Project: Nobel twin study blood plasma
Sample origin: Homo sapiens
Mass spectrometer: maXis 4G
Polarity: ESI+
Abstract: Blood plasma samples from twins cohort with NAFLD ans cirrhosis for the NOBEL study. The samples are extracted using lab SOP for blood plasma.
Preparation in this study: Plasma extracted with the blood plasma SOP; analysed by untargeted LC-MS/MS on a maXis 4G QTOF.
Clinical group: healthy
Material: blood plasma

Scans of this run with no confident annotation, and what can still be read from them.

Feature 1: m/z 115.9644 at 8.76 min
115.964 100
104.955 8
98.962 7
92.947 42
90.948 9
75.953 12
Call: Reads as inorganic or metal-containing ion. A better scan would help confirm this.

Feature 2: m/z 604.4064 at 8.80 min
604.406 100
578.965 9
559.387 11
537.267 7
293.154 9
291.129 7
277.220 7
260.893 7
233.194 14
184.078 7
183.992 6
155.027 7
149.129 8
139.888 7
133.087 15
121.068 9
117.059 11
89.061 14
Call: Tentative composition C28H62NO10S+. This spectrum alone may not be enough to confirm it.

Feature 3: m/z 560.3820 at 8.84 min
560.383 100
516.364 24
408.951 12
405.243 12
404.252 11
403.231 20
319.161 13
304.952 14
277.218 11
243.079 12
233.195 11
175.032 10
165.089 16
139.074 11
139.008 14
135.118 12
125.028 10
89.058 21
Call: Tentative composition C29H54NO9+. This spectrum alone may not be enough to confirm it.

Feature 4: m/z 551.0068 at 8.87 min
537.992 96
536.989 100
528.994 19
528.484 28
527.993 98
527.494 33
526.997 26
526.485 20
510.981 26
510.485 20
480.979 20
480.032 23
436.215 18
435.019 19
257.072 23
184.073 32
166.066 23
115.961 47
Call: Unknown.

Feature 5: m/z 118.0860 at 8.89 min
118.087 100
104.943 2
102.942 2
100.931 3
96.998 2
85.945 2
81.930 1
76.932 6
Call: Tentative composition C5H12NO2+.

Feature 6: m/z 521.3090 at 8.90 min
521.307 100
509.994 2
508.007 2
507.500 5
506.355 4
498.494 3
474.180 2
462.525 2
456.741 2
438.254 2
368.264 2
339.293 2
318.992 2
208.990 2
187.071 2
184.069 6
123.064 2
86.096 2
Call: No confident match or formula.

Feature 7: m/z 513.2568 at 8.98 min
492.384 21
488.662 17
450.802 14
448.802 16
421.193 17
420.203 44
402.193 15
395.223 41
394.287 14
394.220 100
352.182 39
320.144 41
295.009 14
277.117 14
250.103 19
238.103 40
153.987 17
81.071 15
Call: No annotation.

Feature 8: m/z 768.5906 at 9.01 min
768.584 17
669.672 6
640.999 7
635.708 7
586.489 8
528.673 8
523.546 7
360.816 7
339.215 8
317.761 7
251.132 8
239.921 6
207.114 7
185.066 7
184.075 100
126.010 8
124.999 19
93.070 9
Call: C44H83NO7P+; most likely C44H82NO7P as [M+H]+. No structure assigned. Likely class: Glycerophospholipids.
Peak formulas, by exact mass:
- m/z 93.070 C7H9+
- m/z 124.999 C2H6O4P+
- m/z 184.075 C12H10NO+
- m/z 207.114 C9H20O3P+
- m/z 523.546 C35H71O2+
- m/z 768.584 C44H83NO7P+ precursor
